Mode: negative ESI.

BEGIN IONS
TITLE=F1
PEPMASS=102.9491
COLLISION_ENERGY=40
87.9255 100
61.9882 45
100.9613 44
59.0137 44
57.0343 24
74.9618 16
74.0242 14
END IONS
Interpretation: Formula: undetermined. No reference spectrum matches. The spectrum may be mixed. Eluted at 5.4 min.

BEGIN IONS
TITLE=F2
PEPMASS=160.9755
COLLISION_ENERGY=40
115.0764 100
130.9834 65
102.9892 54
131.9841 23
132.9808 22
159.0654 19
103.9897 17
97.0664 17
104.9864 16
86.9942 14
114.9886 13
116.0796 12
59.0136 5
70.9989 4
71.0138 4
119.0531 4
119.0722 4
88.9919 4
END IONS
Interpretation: Formula: undetermined. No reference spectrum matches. The spectrum may be mixed. Eluted at 5.4 min.

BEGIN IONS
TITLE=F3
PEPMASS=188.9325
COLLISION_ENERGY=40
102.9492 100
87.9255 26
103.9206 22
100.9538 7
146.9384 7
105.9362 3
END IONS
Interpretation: Reads as inorganic or metal-containing ion. Eluted at 5.4 min.

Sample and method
Organism or sample type: Caenorhabditis elegans
Preparation in this study: Pooled samples resuspended in 120 uL water; HSS T3 UPLC, water/acetonitrile with 0.1% formic acid gradient; Q Exactive Orbitrap, positive and negative, 70-1000 m/z, data-dependent MS/MS.
Method: negative mode
Fraction: 4-4.5 min
Treatment: heat shock
This injection: fractionation: fraction 4-4.5 min
Data set: Heatshock response of C. elegans using IROA (II)
